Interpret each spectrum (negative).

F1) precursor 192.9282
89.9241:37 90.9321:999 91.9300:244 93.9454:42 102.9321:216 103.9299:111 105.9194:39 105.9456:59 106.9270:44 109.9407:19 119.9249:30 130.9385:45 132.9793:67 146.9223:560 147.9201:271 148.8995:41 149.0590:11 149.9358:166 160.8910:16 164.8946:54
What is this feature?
Reads as inorganic or metal-containing ion. Estimated probability 0.80. Elutes at 814 s. Energy setting: 21.5.

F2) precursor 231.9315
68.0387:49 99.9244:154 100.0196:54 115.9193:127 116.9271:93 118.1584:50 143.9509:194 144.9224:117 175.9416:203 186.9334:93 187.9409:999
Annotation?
Reads as inorganic or metal-containing ion. Estimated probability 0.80. Elutes at 814 s. Energy setting: 21.5.

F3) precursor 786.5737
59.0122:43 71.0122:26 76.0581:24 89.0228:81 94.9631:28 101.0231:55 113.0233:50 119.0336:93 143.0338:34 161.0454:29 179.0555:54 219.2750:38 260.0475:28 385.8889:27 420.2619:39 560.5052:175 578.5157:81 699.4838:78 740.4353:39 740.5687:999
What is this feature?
Ion formula C43H80NO11-; adduct and structure open. This scan alone may not settle the call. Estimated probability 0.93. Elutes at 814 s. Energy setting: 21.5.
Peaks:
- 740.5687 = C42H78NO9- loss of CH2O2
- 578.5157 = C36H68NO4-
- 560.5052 = C36H66NO3-
- 179.0555 = C6H11O6-

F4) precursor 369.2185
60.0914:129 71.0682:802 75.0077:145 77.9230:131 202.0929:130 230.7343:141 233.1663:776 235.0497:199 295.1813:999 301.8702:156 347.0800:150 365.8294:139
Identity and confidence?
Tentative composition C22H29N2O3-. This scan alone may not settle the call. Elutes at 815 s. Energy setting: 21.5.

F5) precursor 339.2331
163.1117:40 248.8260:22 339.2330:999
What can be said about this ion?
Likely 2,2`-Methylenebis(6-tert-butyl-p-cresol), Cc1cc(Cc2cc(C)cc(C(C)(C)C)c2O)c(O)c(C(C)(C)C)c1 (C23H32O2, [M-H]-). Elutes at 815 s. Energy setting: 21.5.

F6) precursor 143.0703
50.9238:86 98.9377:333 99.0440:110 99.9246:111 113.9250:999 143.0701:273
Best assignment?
Reads as inorganic or metal-containing ion. Estimated probability 0.80. The spectrum may be mixed. Elutes at 816 s. Energy setting: 21.5.

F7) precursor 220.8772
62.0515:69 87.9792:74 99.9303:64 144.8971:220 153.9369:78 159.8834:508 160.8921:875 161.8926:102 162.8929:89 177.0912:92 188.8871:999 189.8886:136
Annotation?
Reads as inorganic or metal-containing ion. Estimated probability 0.80. Elutes at 816 s. Energy setting: 21.5.

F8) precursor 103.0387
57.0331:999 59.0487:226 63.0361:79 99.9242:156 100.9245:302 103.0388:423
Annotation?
Mass differences fit CH2O2 to 57.0331. Formula: undetermined. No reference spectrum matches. The spectrum may be mixed. Elutes at 816 s. Energy setting: 21.5.

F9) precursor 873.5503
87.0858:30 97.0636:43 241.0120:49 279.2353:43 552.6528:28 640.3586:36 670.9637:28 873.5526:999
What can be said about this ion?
Likely the lipid PI 37:3 (C46H83O13P, [M-H]-). Elutes at 816 s. Energy setting: 21.5.

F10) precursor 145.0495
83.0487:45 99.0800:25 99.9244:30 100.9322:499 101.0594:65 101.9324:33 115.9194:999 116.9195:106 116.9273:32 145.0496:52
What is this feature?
Reads as inorganic or metal-containing ion. Estimated probability 0.80. The spectrum may be mixed. Elutes at 817 s. Energy setting: 21.5.

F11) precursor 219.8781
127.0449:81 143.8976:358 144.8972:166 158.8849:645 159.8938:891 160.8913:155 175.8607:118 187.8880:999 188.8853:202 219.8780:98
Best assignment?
Reads as inorganic or metal-containing ion. Estimated probability 0.80. Elutes at 817 s. Energy setting: 21.5.

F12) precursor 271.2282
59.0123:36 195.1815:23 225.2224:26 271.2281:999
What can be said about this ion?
Ion formula C16H31O3-; adduct and structure open. Elutes at 817 s. Energy setting: 21.5.

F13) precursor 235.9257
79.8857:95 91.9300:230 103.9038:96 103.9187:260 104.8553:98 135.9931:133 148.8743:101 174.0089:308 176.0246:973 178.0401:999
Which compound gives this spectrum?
Reads as inorganic or metal-containing ion. This scan alone may not settle the call. Estimated probability 0.78. The spectrum may be mixed. Elutes at 818 s. Energy setting: 21.5.

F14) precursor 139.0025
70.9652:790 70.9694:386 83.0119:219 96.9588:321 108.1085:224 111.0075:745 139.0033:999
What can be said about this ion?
Reads as inorganic or metal-containing ion. Estimated probability 0.80. Elutes at 818 s. Energy setting: 21.5.

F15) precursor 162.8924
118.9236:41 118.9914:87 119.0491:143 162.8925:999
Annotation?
Reads as inorganic or metal-containing ion. This scan alone may not settle the call. Estimated probability 0.78. The spectrum may be mixed. Elutes at 818 s. Energy setting: 21.5.

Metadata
Organism or sample type: Solanum lycopersicum
MS platform: Thermo Q Exactive Plus Orbitrap
Preparation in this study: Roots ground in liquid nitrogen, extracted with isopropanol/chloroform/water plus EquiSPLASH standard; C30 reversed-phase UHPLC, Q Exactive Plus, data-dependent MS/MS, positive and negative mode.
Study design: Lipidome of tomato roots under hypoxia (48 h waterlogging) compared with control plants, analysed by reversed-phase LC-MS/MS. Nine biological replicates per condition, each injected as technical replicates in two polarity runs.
Method: C30 reversed phase, negative mode
Treatment: hypoxia (48 h waterlogging)
Extract: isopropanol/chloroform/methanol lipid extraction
Strain: Moneymaker
Material: roots
Title: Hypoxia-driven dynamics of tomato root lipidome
